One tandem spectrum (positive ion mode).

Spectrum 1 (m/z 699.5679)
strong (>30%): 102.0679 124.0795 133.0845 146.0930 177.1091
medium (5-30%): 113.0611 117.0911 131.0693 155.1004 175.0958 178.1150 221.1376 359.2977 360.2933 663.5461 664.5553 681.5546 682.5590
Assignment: Precursor loses H2O to 681.5546, 2 H2O to 663.5461. Small ions: 113.0611 C6H9O2+. No confident formula. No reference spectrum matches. Retention 7.9 min.

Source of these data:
The study covers: Homo sapiens, Rattus norvegicus
MS platform: maXis
Preparation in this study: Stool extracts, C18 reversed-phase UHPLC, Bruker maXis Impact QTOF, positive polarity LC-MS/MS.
Method: C18 RP-UHPLC, positive mode, Bruker maXis Impact
Material: stool
Title: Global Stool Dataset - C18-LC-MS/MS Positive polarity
